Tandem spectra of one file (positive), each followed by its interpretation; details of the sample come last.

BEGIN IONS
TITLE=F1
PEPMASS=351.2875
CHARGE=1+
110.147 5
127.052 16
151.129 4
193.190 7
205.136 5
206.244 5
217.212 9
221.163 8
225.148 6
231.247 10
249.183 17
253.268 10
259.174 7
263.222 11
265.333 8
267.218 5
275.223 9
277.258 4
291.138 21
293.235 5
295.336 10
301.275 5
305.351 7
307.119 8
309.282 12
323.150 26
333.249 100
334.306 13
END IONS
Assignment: Best ion formula, uncertain: C20H40NaO3+. This scan alone may not settle the call. tR 1773 s.

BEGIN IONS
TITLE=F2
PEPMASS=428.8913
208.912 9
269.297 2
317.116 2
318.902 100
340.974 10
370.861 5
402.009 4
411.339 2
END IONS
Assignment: Reads as inorganic or metal-containing ion. Estimated probability 0.80. tR 1764 s.

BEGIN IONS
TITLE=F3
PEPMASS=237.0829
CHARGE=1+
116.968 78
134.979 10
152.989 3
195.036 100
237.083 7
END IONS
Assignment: Likely calcium adduct ion: CaC8H21O3S+. Estimated probability 0.93. tR 1759 s.

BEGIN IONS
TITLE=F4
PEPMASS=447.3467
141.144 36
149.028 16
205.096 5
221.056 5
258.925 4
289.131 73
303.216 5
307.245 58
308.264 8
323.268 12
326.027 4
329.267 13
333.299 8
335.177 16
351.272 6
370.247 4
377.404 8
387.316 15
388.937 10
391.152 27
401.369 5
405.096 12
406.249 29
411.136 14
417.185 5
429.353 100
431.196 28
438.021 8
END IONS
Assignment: Best ion formula, uncertain: C28H47O4+. Some main peaks are unassigned, so the spectrum may be mixed. tR 1822 s.

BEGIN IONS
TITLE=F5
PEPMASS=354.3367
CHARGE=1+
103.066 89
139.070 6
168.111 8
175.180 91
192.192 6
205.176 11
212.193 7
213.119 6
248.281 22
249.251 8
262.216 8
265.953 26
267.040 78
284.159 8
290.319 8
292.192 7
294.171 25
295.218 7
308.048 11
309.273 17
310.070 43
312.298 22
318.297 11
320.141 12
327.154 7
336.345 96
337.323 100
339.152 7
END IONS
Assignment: Best ion formula, uncertain: C22H44NO2+. tR 1825 s.

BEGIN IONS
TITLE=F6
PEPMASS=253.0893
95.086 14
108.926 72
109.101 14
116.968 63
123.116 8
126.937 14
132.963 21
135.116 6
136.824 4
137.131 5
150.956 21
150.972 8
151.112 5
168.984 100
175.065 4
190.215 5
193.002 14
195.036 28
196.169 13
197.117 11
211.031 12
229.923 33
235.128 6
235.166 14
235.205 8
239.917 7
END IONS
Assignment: Fragments with one fitting formula: 151.112 C10H15O+, 135.116 C10H15+, 123.116 C9H15+, 109.101 C8H13+, 95.086 C7H11+. No confident formula. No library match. tR 1777 s.

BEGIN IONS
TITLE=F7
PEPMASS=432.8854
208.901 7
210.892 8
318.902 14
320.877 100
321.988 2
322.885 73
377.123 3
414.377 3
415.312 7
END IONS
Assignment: Reads as inorganic or metal-containing ion. This scan alone may not settle the call. Estimated probability 0.78. tR 1768 s.

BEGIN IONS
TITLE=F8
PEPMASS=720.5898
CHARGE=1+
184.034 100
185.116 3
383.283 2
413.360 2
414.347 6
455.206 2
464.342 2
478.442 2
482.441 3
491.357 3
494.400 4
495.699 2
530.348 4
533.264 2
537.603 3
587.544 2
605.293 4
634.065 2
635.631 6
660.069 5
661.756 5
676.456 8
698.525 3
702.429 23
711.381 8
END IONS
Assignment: Best ion formula, uncertain: C40H83NO7P+. This scan alone may not settle the call. tR 1814 s.

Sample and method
Species: Homo sapiens
Mass spectrometer: LTQ Orbitrap Velos
Study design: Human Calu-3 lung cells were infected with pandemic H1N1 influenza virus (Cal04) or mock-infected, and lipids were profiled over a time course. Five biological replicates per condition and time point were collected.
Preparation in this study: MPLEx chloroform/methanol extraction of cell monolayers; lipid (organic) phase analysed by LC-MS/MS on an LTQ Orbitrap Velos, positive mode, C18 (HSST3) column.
Run details: material: cultured lung cells, lipid extract; time: 12 h; treatment: mock infection; extract: MPLEx chloroform/methanol, organic phase (lipids); method: lipidomics LC-MS/MS, positive mode, C18 column, LTQ Orbitrap Velos; strain: Calu-3
Data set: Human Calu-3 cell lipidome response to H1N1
